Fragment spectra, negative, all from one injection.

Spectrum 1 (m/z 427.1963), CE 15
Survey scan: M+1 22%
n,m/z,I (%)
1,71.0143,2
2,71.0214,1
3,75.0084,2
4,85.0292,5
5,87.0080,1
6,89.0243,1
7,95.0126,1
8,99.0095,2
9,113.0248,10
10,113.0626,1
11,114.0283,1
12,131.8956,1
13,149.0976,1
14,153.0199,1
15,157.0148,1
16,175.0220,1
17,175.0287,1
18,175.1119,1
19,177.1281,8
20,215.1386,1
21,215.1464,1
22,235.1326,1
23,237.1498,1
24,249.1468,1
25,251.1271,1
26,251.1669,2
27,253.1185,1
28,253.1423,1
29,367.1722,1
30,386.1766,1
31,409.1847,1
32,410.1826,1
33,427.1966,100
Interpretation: Best ion formula, uncertain: C21H31O9-. Retention 2.8 min.

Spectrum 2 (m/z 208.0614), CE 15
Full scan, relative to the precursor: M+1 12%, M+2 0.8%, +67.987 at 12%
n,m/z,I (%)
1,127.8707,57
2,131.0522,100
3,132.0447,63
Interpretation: Best ion formula, uncertain: C10H10NO4-. Some main peaks are unassigned, so the spectrum may be mixed. Retention 2.8 min.

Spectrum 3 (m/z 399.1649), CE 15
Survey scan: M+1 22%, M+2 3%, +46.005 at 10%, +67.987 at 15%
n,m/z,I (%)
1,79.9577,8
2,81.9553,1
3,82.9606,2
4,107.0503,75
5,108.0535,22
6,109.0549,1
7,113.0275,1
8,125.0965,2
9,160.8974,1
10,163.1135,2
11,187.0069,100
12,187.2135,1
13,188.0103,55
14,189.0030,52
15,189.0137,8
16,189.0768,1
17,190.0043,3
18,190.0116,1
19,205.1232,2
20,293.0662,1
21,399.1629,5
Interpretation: Best ion formula, uncertain: C19H27O9-. This scan alone may not settle the call. Retention 2.8 min.

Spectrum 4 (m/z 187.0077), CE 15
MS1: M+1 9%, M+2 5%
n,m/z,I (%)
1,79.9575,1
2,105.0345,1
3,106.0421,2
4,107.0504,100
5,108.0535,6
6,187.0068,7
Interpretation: Likely p-Cresol sulfate, Cc1ccc(OS(=O)(=O)O)cc1 (C7H8O4S, [M-H]-). Class: Organic sulfuric acids and derivatives. Retention 2.9 min.
Structure candidates for C7H8O4S [M-H]-, most likely first: p-Cresol sulfate, Cc1ccc(OS(=O)(=O)O)cc1, p=0.72 | o-cresol sulfate, Cc1ccccc1OS(=O)(=O)O, p=0.05 | other, p=0.23

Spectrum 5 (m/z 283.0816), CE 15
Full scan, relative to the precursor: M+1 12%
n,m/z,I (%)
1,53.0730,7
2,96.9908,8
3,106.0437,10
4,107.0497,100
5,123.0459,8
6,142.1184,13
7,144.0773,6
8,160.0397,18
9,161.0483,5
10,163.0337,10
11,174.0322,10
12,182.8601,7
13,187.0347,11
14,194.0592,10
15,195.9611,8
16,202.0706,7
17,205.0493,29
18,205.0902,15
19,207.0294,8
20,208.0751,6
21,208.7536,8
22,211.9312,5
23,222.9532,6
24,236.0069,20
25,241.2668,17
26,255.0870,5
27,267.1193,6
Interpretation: Best ion formula, uncertain: C13H15O7-. Retention 2.9 min.

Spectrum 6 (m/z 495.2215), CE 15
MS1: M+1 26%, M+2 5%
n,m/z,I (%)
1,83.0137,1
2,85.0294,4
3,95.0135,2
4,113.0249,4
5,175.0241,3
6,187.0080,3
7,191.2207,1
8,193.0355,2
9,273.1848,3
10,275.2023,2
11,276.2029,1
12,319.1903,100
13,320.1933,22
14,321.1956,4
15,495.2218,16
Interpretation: Likely formula C25H36O10 ([M-H]-, ion C25H35O10-). Retention 3.0 min.

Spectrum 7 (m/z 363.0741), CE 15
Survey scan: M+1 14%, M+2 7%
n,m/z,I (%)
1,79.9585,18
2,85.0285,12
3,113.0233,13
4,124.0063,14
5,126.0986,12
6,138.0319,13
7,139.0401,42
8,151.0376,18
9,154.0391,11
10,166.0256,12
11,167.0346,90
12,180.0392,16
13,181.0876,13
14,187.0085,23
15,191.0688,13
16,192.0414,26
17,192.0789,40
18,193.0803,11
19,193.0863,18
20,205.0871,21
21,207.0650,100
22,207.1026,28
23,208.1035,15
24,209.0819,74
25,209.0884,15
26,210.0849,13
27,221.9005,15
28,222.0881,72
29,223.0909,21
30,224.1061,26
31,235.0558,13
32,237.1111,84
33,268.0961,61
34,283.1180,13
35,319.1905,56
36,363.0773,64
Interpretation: Best ion formula, uncertain: C14H19O9S-. Retention 3.0 min.

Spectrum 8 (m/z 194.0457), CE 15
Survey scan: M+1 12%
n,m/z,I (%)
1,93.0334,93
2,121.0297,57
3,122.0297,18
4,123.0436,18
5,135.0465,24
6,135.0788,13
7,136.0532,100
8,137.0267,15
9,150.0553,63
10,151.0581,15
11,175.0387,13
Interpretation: Ion formula C9H8NO4-; adduct and structure open. This scan alone may not settle the call. Retention 3.0 min.

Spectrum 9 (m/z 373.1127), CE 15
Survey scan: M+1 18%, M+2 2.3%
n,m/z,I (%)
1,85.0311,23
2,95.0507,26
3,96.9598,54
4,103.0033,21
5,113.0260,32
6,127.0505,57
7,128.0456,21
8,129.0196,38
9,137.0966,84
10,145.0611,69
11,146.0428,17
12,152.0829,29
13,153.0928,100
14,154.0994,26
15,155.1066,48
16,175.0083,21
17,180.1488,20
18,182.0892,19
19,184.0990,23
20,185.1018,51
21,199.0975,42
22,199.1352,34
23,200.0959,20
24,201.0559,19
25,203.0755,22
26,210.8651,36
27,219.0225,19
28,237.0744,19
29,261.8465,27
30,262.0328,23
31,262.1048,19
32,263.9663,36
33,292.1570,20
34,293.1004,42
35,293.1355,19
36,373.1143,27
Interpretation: Best ion formula, uncertain: C16H21O10-. This scan alone may not settle the call. Retention 3.1 min.

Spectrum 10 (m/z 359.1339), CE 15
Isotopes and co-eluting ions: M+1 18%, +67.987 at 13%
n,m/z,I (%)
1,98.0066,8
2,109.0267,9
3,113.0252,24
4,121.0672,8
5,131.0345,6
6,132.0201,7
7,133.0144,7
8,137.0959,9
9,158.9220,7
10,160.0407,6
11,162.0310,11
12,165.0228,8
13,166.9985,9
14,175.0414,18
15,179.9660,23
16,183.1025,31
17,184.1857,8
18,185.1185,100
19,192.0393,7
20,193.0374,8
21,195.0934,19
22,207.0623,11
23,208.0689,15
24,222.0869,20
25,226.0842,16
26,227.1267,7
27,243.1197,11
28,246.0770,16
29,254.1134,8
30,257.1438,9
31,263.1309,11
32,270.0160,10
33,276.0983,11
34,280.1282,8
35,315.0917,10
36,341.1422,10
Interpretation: Best ion formula, uncertain: C16H23O9-. Retention 3.1 min.

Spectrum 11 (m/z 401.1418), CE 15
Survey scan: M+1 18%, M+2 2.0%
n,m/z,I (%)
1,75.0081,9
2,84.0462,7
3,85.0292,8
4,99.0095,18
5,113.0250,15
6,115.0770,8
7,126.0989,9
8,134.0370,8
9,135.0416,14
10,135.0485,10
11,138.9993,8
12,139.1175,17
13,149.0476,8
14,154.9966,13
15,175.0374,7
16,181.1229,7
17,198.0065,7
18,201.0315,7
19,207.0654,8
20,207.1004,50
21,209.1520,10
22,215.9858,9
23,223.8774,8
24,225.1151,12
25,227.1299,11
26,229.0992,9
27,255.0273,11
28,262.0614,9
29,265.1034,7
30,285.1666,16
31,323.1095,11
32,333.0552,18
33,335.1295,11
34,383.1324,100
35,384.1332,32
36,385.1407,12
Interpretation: Best ion formula, uncertain: C18H25O10-. This scan alone may not settle the call. Retention 3.1 min.

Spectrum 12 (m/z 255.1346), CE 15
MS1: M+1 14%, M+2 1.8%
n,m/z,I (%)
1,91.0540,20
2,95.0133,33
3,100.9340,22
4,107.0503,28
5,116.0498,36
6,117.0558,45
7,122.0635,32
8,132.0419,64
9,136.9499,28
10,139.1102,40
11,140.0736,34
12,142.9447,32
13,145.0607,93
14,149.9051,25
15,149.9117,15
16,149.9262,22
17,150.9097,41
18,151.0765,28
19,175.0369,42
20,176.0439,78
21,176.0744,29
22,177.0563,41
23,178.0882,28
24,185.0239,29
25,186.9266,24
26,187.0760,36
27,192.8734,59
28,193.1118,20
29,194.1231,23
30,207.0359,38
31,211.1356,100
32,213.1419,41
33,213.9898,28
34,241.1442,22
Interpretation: Best ion formula, uncertain: C12H19N2O4-. This scan alone may not settle the call. Some main peaks are unassigned, so the spectrum may be mixed. Retention 3.1 min.

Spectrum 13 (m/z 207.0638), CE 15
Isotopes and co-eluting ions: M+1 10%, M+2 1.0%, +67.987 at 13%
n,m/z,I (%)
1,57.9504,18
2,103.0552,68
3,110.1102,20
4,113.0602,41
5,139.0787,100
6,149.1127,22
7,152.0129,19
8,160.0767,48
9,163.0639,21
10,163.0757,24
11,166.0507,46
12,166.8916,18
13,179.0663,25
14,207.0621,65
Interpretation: Ion formula C9H12NaO4-; adduct and structure open. This ion alone may not settle the call. Some main peaks are unassigned, so the spectrum may be mixed. Retention 3.2 min.

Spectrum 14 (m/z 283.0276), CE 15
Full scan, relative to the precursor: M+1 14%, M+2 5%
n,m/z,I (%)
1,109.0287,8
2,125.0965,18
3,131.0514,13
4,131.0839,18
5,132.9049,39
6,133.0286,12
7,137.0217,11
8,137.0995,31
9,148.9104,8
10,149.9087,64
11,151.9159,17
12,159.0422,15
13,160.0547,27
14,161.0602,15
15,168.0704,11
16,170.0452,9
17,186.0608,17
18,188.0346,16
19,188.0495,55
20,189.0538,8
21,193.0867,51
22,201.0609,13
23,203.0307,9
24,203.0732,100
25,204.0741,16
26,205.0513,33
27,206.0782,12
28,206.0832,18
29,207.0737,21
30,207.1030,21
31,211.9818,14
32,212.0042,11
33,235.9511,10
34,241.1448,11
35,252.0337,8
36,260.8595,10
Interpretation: Best ion formula, uncertain: C12H11O6S-. Some main peaks are unassigned, so the spectrum may be mixed. Retention 3.2 min.

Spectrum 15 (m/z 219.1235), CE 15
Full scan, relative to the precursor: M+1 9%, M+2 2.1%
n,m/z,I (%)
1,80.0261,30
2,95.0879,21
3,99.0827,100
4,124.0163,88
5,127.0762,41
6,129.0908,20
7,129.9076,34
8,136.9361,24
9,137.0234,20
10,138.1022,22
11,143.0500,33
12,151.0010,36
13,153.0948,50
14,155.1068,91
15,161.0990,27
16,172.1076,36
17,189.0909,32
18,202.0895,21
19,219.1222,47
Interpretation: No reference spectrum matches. No confident formula. Mass differences fit CH2O2 + H2O to 155.1068. Retention 3.2 min.

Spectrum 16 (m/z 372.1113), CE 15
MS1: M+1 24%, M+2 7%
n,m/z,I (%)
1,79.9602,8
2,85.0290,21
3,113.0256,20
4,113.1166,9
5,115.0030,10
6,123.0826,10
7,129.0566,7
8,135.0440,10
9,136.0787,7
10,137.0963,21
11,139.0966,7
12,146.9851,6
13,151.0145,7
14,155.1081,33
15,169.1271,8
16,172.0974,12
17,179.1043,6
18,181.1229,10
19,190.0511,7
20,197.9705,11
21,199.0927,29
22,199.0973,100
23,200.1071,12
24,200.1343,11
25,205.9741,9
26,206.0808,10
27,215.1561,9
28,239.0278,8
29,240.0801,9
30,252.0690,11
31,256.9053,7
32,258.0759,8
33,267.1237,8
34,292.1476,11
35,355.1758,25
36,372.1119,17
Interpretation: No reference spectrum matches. No confident formula. Mass differences fit HPO3 to 292.1476. Retention 3.3 min.

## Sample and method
MS platform: Waters SYNAPT G2-S
